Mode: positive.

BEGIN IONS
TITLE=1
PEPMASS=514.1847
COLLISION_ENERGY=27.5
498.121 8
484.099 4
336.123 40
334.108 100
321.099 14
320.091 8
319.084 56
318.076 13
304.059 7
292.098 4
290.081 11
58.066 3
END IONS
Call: Candidate ion formulas, none certain: C28H29NNaO7+ 0.15; C30H28NO7+ 0.09.

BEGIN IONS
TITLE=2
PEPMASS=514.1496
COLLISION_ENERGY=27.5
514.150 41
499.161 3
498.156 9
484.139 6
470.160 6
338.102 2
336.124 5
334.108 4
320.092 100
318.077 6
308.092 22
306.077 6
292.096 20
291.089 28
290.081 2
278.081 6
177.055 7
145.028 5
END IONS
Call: Candidate ion formulas, none certain: C29H24NO8+ 0.73. Assuming C29H24NO8+: main product ions: 484.139 C28H22NO7+, 470.160 C28H24NO6+, 336.124 C20H18NO4+, 334.108 C20H16NO4+, 320.092 C19H14NO4+, 318.077 C19H12NO4+, 308.092 C18H14NO4+, 306.077 C18H12NO4+, 292.096 C18H14NO3+, 278.081 C17H12NO3+, 177.055 C10H9O3+, 145.028 C9H5O2+.

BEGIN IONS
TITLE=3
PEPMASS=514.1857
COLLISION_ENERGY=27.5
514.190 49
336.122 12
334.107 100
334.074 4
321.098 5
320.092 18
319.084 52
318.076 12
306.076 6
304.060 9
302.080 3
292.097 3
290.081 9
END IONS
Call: Candidate ion formulas, none certain: C30H28NO7+ 0.78; C22H32N3O9S+ 0.11. The first would be C30H27NO7 as [M+H]+. Assuming C30H28NO7+: peaks explained: 336.122 C20H18NO4+, 334.107 C20H16NO4+, 321.098 C16H17O7+, 320.092 C19H14NO4+, 318.076 C19H12NO4+, 306.076 C18H12NO4+, 304.060 C18H10NO4+, 290.081 C18H12NO3+.

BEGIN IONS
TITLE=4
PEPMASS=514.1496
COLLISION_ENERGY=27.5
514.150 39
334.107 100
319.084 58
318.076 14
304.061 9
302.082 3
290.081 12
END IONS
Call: Candidate ion formulas, none certain: C29H24NO8+ 0.76. Assuming C29H24NO8+: assigned ions: 334.107 C20H16NO4+, 318.076 C19H12NO4+, 304.061 C18H10NO4+, 290.081 C18H12NO3+.

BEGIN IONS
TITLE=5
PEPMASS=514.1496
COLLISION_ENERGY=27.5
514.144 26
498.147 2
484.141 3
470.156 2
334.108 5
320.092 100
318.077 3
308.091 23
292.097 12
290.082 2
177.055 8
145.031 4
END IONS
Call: Candidate ion formulas, none certain: C29H24NO8+ 0.76. Assuming C29H24NO8+: fragments: 334.108 C20H16NO4+, 320.092 C19H14NO4+, 308.091 C18H14NO4+, 292.097 C18H14NO3+, 177.055 C10H9O3+.

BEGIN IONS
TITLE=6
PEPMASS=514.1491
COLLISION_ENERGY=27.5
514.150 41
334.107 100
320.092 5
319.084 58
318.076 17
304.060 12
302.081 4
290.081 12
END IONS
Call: Candidate ion formulas, none certain: C29H24NO8+ 0.72; C21H28N3O10S+ 0.09. The first would be C29H23NO8 as [M+H]+. Assuming C29H24NO8+: peaks explained: 334.107 C20H16NO4+, 320.092 C19H14NO4+, 318.076 C19H12NO4+, 304.060 C18H10NO4+, 290.081 C18H12NO3+.

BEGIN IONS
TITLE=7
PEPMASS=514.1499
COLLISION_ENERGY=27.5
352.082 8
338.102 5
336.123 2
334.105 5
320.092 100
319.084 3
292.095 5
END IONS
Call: Candidate ion formulas, none certain: C29H24NO8+ 0.78. The first would be C29H23NO8 as [M+H]+. Assuming C29H24NO8+: peaks explained: 352.082 C19H14NO6+, 338.102 C19H16NO5+, 320.092 C19H14NO4+.

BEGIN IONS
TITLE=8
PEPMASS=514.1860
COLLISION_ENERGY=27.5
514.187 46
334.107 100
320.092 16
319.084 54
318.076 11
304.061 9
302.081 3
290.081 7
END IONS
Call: Candidate ion formulas, none certain: C30H28NO7+ 0.79. The first would be C30H27NO7 as [M+H]+. Assuming C30H28NO7+: main product ions: 334.107 C20H16NO4+, 320.092 C19H14NO4+, 318.076 C19H12NO4+, 304.061 C18H10NO4+, 290.081 C18H12NO3+.

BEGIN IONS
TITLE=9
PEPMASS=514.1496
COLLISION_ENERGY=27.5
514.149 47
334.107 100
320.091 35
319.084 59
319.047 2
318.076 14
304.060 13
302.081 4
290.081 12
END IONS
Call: Candidate ion formulas, none certain: C29H24NO8+ 0.78. The first would be C29H23NO8 as [M+H]+. Assuming C29H24NO8+: fragments: 334.107 C20H16NO4+, 320.091 C19H14NO4+, 318.076 C19H12NO4+, 304.060 C18H10NO4+, 290.081 C18H12NO3+.

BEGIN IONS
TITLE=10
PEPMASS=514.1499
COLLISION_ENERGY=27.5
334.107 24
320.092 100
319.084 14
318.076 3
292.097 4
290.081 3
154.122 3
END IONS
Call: Candidate ion formulas, none certain: C29H24NO8+ 0.78. Assuming C29H24NO8+: peaks explained: 334.107 C20H16NO4+, 320.092 C19H14NO4+.

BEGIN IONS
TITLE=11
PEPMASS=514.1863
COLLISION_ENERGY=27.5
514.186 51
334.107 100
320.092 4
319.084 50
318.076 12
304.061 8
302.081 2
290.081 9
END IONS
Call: Candidate ion formulas, none certain: C30H28NO7+ 0.80. The first would be C30H27NO7 as [M+H]+. Assuming C30H28NO7+: fragments: 334.107 C20H16NO4+, 320.092 C19H14NO4+, 318.076 C19H12NO4+, 304.061 C18H10NO4+, 290.081 C18H12NO3+.

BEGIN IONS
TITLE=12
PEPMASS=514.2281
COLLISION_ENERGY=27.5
138.091 25 C8H12NO+
121.065 100 C8H9O+
93.070 2
END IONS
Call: Tentative composition C24H36NO11+.

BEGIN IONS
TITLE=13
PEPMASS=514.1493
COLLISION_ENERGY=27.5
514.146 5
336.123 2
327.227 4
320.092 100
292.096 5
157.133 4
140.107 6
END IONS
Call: Candidate ion formulas, none certain: C21H28N3O10S+ 0.52. The first would be C21H27N3O10S as [M+H]+. Assuming C21H28N3O10S+: fragment formulas: 157.133 C8H17N2O+, 140.107 C8H14NO+.

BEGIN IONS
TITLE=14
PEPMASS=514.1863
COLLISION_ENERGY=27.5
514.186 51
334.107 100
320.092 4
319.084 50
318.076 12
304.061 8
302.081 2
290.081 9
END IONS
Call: Candidate ion formulas, none certain: C30H28NO7+ 0.80. The first would be C30H27NO7 as [M+H]+. Assuming C30H28NO7+: main product ions: 334.107 C20H16NO4+, 320.092 C19H14NO4+, 318.076 C19H12NO4+, 304.061 C18H10NO4+, 290.081 C18H12NO3+.

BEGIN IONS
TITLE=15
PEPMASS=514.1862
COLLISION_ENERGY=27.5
514.186 100 C30H28NO7+ (precursor)
499.165 14 C29H25NO7+•
498.154 44 C29H24NO7+
484.140 24 C28H22NO7+
482.161 8 C29H24NO6+
481.151 4
470.160 16 C28H24NO6+
456.143 7 C27H22NO6+
454.131 2
360.124 6 C22H18NO4+
352.156 2
337.127 6
336.123 97 C20H18NO4+
334.108 6 C20H16NO4+
321.099 34 C19H15NO4+•
320.092 15 C19H14NO4+
306.077 2
292.097 12 C18H14NO3+
289.217 2
END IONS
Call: Likely formula C30H28NO7 ([M]+, ion C30H28NO7+).

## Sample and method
Species named by the depositors: Coptis chinensis
Acquired on: Q Exactive
Study: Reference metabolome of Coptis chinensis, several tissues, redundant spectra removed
